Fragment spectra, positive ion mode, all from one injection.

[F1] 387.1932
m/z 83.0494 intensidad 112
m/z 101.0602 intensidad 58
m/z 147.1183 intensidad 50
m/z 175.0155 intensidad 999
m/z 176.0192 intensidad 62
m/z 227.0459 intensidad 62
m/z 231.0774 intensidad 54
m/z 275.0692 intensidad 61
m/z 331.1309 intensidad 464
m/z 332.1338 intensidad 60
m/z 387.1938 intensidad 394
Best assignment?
Best ion formula, uncertain: C19H32O6P+. tR 595 s.
Fragment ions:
- 83.0494 C5H7O+
- 101.0602 C5H9O2+
- 175.0155 C6H8O4P+
- 227.0459 C10H12O4P+ loss of C9H20O2
- 231.0774 C10H16O4P+ loss of C9H16O2
- 275.0692 C11H16O6P+ loss of C8H16
- 331.1309 C15H24O6P+ loss of C4H8
- 387.1938 C19H32O6P+ (precursor)
Structure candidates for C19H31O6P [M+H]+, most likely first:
- CC(C)(C)c1ccc(OP2(=O)OCC(CO)(CO)CO2)c(C(C)(C)C)c1 (in silico), p=18%
- none of these, p=82%

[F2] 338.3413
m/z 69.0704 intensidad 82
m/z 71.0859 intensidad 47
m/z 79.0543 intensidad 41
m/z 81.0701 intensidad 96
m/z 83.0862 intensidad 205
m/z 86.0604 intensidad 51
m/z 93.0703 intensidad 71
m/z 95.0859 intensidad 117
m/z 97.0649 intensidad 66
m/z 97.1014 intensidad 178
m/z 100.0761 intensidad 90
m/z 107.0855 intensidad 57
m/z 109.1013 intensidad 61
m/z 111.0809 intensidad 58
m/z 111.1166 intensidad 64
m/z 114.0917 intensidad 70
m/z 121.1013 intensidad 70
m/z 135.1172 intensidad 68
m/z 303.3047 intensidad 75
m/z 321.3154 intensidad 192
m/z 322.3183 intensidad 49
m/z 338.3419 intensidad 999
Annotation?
C22H44NO+; most likely C22H43NO as [M+H]+. No structure assigned. Likely class: Fatty Acyls. tR 1065 s.
Fragment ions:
- 69.0704 C5H9+
- 71.0859 C5H11+
- 79.0543 C6H7+
- 81.0701 C6H9+
- 83.0862 C6H11+
- 86.0604 C4H8NO+
- 93.0703 C7H9+
- 95.0859 C7H11+
- 97.0649 C6H9O+
- 97.1014 C7H13+
- 100.0761 C5H10NO+
- 107.0855 C8H11+
- 109.1013 C8H13+
- 111.0809 C7H11O+
- 111.1166 C8H15+
- 114.0917 C6H12NO+
- 121.1013 C9H13+
- 135.1172 C10H15+
- 303.3047 C22H39+ loss of H2O + NH3
- 321.3154 C22H41O+ loss of NH3
- 338.3419 C22H44NO+ (precursor)

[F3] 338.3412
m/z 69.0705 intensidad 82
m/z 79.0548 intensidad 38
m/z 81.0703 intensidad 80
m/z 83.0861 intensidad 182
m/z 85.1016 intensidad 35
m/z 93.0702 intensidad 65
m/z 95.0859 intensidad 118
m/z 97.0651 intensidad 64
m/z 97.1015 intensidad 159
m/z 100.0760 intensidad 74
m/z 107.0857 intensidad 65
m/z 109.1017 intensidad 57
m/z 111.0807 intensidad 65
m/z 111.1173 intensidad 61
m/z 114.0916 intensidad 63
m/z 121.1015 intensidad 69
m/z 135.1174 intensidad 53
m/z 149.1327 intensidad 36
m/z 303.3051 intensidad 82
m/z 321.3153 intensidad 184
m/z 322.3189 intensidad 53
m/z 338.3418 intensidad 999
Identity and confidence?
C22H44NO+; most likely C22H43NO as [M+H]+. No structure assigned. Likely class: Fatty Acyls. tR 1068 s.
Fragment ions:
- 69.0705 C5H9+
- 79.0548 C6H7+
- 81.0703 C6H9+
- 83.0861 C6H11+
- 85.1016 C6H13+
- 93.0702 C7H9+
- 95.0859 C7H11+
- 97.0651 C6H9O+
- 97.1015 C7H13+
- 100.0760 C5H10NO+
- 107.0857 C8H11+
- 109.1017 C8H13+
- 111.0807 C7H11O+
- 111.1173 C8H15+
- 114.0916 C6H12NO+
- 121.1015 C9H13+
- 135.1174 C10H15+
- 149.1327 C11H17+ loss of C11H27NO
- 303.3051 C22H39+ loss of H2O + NH3
- 321.3153 C22H41O+ loss of NH3
- 338.3418 C22H44NO+ (precursor)

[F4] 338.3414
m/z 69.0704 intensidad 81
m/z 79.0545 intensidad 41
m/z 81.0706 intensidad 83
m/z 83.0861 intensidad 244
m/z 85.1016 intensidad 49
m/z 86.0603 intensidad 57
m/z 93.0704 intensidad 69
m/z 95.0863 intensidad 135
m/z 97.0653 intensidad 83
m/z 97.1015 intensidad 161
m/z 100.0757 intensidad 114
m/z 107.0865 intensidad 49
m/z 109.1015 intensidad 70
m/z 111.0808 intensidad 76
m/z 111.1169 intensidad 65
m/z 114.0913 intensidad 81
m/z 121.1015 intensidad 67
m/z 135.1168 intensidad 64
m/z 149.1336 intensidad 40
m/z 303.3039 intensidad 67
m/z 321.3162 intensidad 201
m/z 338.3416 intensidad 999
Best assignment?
C22H44NO+; most likely C22H43NO as [M+H]+. No structure assigned. Likely class: Fatty Acyls. tR 1080 s.
Fragment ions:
- 69.0704 C5H9+
- 79.0545 C6H7+
- 81.0706 C6H9+
- 83.0861 C6H11+
- 85.1016 C6H13+
- 86.0603 C4H8NO+
- 93.0704 C7H9+
- 95.0863 C7H11+
- 97.0653 C6H9O+
- 97.1015 C7H13+
- 100.0757 C5H10NO+
- 107.0865 C8H11+
- 109.1015 C8H13+
- 111.0808 C7H11O+
- 111.1169 C8H15+
- 114.0913 C6H12NO+
- 121.1015 C9H13+
- 135.1168 C10H15+
- 149.1336 C11H17+ loss of C11H27NO
- 303.3039 C22H39+ loss of H2O + NH3
- 321.3162 C22H41O+ loss of NH3
- 338.3416 C22H44NO+ (precursor)

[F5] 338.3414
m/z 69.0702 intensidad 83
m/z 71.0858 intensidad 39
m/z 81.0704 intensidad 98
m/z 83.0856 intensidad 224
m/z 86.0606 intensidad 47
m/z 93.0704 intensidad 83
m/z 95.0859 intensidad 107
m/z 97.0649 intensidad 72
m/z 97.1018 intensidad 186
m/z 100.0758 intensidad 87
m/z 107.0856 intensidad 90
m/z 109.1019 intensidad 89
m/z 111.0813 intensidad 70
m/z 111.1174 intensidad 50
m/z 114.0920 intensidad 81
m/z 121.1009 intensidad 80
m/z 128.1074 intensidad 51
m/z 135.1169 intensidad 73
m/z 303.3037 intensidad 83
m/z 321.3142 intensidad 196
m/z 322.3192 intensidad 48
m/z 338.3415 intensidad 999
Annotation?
C22H44NO+; most likely C22H43NO as [M+H]+. No structure assigned. Likely class: Fatty Acyls. tR 1081 s.
Fragment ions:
- 69.0702 C5H9+
- 71.0858 C5H11+
- 81.0704 C6H9+
- 83.0856 C6H11+
- 86.0606 C4H8NO+
- 93.0704 C7H9+
- 95.0859 C7H11+
- 97.0649 C6H9O+
- 97.1018 C7H13+
- 100.0758 C5H10NO+
- 107.0856 C8H11+
- 109.1019 C8H13+
- 111.0813 C7H11O+
- 111.1174 C8H15+
- 114.0920 C6H12NO+
- 121.1009 C9H13+
- 128.1074 C7H14NO+
- 135.1169 C10H15+
- 303.3037 C22H39+ loss of H2O + NH3
- 321.3142 C22H41O+ loss of NH3
- 338.3415 C22H44NO+ (precursor)

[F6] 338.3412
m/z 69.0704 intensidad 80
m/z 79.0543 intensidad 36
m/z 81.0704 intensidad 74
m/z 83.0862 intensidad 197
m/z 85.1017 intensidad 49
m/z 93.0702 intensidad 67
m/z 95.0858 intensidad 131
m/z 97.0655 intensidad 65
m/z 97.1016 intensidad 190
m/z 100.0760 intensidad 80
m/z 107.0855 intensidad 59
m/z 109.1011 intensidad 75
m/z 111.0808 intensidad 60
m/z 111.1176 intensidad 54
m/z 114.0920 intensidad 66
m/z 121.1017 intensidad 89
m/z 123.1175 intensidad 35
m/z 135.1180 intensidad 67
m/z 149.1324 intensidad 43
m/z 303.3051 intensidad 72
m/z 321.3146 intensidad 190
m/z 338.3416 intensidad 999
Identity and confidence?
C22H44NO+; most likely C22H43NO as [M+H]+. No structure assigned. Likely class: Fatty Acyls. tR 1083 s.
Fragment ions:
- 69.0704 C5H9+
- 79.0543 C6H7+
- 81.0704 C6H9+
- 83.0862 C6H11+
- 85.1017 C6H13+
- 93.0702 C7H9+
- 95.0858 C7H11+
- 97.0655 C6H9O+
- 97.1016 C7H13+
- 100.0760 C5H10NO+
- 107.0855 C8H11+
- 109.1011 C8H13+
- 111.0808 C7H11O+
- 111.1176 C8H15+
- 114.0920 C6H12NO+
- 121.1017 C9H13+
- 123.1175 C9H15+
- 149.1324 C11H17+ loss of C11H27NO
- 303.3051 C22H39+ loss of H2O + NH3
- 321.3146 C22H41O+ loss of NH3
- 338.3416 C22H44NO+ (precursor)

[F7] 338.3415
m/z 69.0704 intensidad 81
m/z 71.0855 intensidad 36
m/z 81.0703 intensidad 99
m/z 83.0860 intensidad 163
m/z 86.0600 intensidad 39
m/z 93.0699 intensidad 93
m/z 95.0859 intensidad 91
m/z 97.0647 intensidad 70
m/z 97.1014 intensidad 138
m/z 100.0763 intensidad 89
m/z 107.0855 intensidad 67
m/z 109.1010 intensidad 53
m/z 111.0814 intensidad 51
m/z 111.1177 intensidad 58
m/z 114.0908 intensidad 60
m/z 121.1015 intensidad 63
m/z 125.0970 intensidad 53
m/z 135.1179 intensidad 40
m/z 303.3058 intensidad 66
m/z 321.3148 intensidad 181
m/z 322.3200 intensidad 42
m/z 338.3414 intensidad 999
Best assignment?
C22H44NO+; most likely C22H43NO as [M+H]+. No structure assigned. Likely class: Fatty Acyls. tR 1095 s.
Fragment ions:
- 69.0704 C5H9+
- 71.0855 C5H11+
- 81.0703 C6H9+
- 83.0860 C6H11+
- 86.0600 C4H8NO+
- 93.0699 C7H9+
- 95.0859 C7H11+
- 97.0647 C6H9O+
- 97.1014 C7H13+
- 100.0763 C5H10NO+
- 107.0855 C8H11+
- 109.1010 C8H13+
- 111.0814 C7H11O+
- 111.1177 C8H15+
- 114.0908 C6H12NO+
- 121.1015 C9H13+
- 125.0970 C8H13O+
- 135.1179 C10H15+
- 303.3058 C22H39+ loss of H2O + NH3
- 321.3148 C22H41O+ loss of NH3
- 338.3414 C22H44NO+ (precursor)

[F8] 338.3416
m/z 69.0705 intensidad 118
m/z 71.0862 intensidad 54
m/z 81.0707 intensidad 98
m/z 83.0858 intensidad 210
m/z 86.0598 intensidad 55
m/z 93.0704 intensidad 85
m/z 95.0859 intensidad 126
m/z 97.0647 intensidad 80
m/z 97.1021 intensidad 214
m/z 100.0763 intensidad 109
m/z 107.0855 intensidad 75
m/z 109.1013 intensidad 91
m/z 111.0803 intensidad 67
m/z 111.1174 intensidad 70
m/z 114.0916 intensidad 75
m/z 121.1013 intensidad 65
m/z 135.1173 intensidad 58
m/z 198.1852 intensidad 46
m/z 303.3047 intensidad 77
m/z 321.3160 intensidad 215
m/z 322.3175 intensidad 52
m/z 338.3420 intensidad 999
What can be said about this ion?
C22H44NO+; most likely C22H43NO as [M+H]+. No structure assigned. Likely class: Fatty Acyls. tR 1097 s.
Fragment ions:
- 69.0705 C5H9+
- 71.0862 C5H11+
- 81.0707 C6H9+
- 83.0858 C6H11+
- 86.0598 C4H8NO+
- 93.0704 C7H9+
- 95.0859 C7H11+
- 97.0647 C6H9O+
- 97.1021 C7H13+
- 100.0763 C5H10NO+
- 107.0855 C8H11+
- 109.1013 C8H13+
- 111.0803 C7H11O+
- 111.1174 C8H15+
- 114.0916 C6H12NO+
- 121.1013 C9H13+
- 135.1173 C10H15+
- 198.1852 C12H24NO+ loss of C10H20
- 303.3047 C22H39+ loss of H2O + NH3
- 321.3160 C22H41O+ loss of NH3
- 338.3420 C22H44NO+ (precursor)

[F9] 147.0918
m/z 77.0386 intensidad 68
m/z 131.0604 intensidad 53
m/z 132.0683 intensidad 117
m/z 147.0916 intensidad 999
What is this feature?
Likely Dimethylbenzimidazole, Cc1cc2nc[nH]c2cc1C or a close isomer (C9H10N2, [M+H]+). tR 1099 s.
Fragment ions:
- 77.0386 C6H5+ loss of C3H6N2
- 131.0604 C8H7N2+ loss of CH4
- 147.0916 C9H11N2+ (precursor)
Structure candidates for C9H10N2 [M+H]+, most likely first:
- Dimethylbenzimidazole, Cc1cc2nc[nH]c2cc1C, p=29%
- none of these, p=71%

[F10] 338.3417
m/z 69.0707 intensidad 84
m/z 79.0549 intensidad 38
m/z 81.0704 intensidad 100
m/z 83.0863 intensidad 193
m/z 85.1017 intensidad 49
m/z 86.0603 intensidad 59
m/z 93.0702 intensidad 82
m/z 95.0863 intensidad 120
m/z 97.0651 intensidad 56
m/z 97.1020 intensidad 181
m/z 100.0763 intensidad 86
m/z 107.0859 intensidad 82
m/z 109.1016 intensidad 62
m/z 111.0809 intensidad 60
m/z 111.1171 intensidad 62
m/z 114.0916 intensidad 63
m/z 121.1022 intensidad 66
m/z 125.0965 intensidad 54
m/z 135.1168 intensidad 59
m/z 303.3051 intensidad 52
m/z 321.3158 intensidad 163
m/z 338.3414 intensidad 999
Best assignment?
C22H44NO+; most likely C22H43NO as [M+H]+. No structure assigned. Likely class: Fatty Acyls. tR 1110 s.
Fragment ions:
- 69.0707 C5H9+
- 79.0549 C6H7+
- 81.0704 C6H9+
- 83.0863 C6H11+
- 85.1017 C6H13+
- 86.0603 C4H8NO+
- 93.0702 C7H9+
- 95.0863 C7H11+
- 97.0651 C6H9O+
- 97.1020 C7H13+
- 100.0763 C5H10NO+
- 107.0859 C8H11+
- 109.1016 C8H13+
- 111.0809 C7H11O+
- 111.1171 C8H15+
- 114.0916 C6H12NO+
- 121.1022 C9H13+
- 125.0965 C8H13O+
- 135.1168 C10H15+
- 303.3051 C22H39+ loss of H2O + NH3
- 321.3158 C22H41O+ loss of NH3
- 338.3414 C22H44NO+ (precursor)

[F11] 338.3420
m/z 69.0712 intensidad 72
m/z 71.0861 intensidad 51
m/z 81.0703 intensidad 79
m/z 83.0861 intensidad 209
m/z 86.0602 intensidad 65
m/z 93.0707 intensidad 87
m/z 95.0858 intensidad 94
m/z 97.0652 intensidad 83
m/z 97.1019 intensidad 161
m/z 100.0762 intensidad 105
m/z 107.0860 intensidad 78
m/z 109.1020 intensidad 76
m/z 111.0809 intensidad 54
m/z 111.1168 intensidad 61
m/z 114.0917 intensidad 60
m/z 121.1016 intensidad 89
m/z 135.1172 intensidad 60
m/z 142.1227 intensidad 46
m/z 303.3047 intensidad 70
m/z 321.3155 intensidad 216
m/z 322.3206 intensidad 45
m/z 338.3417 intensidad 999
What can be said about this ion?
Tentatively the lipid FA 22:1 amide (C22H43NO, [M+H]+). tR 1112 s.
Fragment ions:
- 71.0861 C5H11+
- 81.0703 C6H9+
- 83.0861 C6H11+
- 86.0602 C4H8NO+
- 93.0707 C7H9+
- 95.0858 C7H11+
- 97.0652 C6H9O+
- 97.1019 C7H13+
- 100.0762 C5H10NO+
- 107.0860 C8H11+
- 109.1020 C8H13+
- 111.0809 C7H11O+
- 111.1168 C8H15+
- 114.0917 C6H12NO+
- 121.1016 C9H13+
- 135.1172 C10H15+
- 142.1227 C8H16NO+ loss of C14H28
- 303.3047 C22H39+ loss of H2O + NH3
- 321.3155 C22H41O+ loss of NH3
- 338.3417 C22H44NO+ (precursor)

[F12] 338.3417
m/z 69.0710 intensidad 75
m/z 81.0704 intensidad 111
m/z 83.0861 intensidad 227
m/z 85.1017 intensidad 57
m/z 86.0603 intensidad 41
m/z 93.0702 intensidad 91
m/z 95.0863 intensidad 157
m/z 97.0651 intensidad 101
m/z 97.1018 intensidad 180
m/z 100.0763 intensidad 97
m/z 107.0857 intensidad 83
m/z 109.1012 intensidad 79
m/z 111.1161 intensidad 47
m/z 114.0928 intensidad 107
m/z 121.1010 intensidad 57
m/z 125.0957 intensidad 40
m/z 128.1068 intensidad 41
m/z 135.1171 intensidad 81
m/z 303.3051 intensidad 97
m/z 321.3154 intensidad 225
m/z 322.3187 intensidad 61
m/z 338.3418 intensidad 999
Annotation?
C22H44NO+; most likely C22H43NO as [M+H]+. No structure assigned. Likely class: Fatty Acyls. tR 1113 s.
Fragment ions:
- 69.0710 C5H9+
- 81.0704 C6H9+
- 83.0861 C6H11+
- 85.1017 C6H13+
- 86.0603 C4H8NO+
- 93.0702 C7H9+
- 95.0863 C7H11+
- 97.0651 C6H9O+
- 97.1018 C7H13+
- 100.0763 C5H10NO+
- 107.0857 C8H11+
- 109.1012 C8H13+
- 111.1161 C8H15+
- 121.1010 C9H13+
- 125.0957 C8H13O+
- 128.1068 C7H14NO+
- 135.1171 C10H15+
- 303.3051 C22H39+ loss of H2O + NH3
- 321.3154 C22H41O+ loss of NH3
- 338.3418 C22H44NO+ (precursor)

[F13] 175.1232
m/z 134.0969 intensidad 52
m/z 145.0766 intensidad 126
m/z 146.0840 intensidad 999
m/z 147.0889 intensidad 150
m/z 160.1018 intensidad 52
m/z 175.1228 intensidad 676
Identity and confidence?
C11H15N2+; most likely C11H14N2 as [M+H]+. No structure assigned. tR 1120 s.
Fragment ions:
- 134.0969 C9H12N+ loss of C2H3N
- 145.0766 C9H9N2+ loss of C2H6
- 175.1228 C11H15N2+ (precursor)
Structure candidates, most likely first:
- 6-methyl-2-propyl-1H-benzimidazole, CCCc1nc2ccc(C)cc2[nH]1 as [M+H]+, p=18%
- 1-ethyl-2,3-dimethylbenzimidazol-3-ium, CCn1c(C)[n+](C)c2ccccc21 as [M]+, p=3%
- none of these, p=79%

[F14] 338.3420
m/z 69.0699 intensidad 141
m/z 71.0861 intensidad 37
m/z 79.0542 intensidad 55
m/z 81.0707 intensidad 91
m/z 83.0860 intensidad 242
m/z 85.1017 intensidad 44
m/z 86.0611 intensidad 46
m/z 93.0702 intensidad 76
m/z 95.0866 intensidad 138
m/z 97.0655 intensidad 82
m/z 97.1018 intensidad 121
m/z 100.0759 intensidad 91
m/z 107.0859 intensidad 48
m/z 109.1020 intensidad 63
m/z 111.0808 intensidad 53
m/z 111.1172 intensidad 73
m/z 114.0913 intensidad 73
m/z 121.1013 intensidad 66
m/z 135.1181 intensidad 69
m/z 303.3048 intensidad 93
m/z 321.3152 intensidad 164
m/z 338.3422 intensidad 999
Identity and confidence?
C22H44NO+; most likely C22H43NO as [M+H]+. No structure assigned. Likely class: Fatty Acyls. tR 1124 s.
Fragment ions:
- 69.0699 C5H9+
- 71.0861 C5H11+
- 79.0542 C6H7+
- 81.0707 C6H9+
- 83.0860 C6H11+
- 85.1017 C6H13+
- 86.0611 C4H8NO+
- 93.0702 C7H9+
- 95.0866 C7H11+
- 97.0655 C6H9O+
- 97.1018 C7H13+
- 100.0759 C5H10NO+
- 107.0859 C8H11+
- 109.1020 C8H13+
- 111.0808 C7H11O+
- 111.1172 C8H15+
- 114.0913 C6H12NO+
- 121.1013 C9H13+
- 303.3048 C22H39+ loss of H2O + NH3
- 321.3152 C22H41O+ loss of NH3
- 338.3422 C22H44NO+ (precursor)

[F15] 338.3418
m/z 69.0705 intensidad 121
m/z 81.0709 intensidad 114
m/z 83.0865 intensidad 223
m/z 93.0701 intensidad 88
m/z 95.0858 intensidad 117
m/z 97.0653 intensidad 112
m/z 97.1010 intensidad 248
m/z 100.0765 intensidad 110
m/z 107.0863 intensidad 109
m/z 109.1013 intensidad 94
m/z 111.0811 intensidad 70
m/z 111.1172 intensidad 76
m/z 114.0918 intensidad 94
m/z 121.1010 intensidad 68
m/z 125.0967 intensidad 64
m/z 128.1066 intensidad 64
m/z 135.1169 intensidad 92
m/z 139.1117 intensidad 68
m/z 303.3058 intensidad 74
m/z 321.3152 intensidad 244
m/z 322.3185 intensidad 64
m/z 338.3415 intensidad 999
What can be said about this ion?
Tentatively the lipid FA 22:1 amide (C22H43NO, [M+H]+). tR 1126 s.
Fragment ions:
- 69.0705 C5H9+
- 81.0709 C6H9+
- 83.0865 C6H11+
- 93.0701 C7H9+
- 95.0858 C7H11+
- 97.0653 C6H9O+
- 97.1010 C7H13+
- 100.0765 C5H10NO+
- 107.0863 C8H11+
- 109.1013 C8H13+
- 111.0811 C7H11O+
- 111.1172 C8H15+
- 114.0918 C6H12NO+
- 121.1010 C9H13+
- 125.0967 C8H13O+
- 128.1066 C7H14NO+
- 135.1169 C10H15+
- 139.1117 C9H15O+ loss of C13H29N
- 303.3058 C22H39+ loss of H2O + NH3
- 321.3152 C22H41O+ loss of NH3
- 338.3415 C22H44NO+ (precursor)

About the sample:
Acquired on: impact II
Run type: blank
Method: positive mode, impact II
Study: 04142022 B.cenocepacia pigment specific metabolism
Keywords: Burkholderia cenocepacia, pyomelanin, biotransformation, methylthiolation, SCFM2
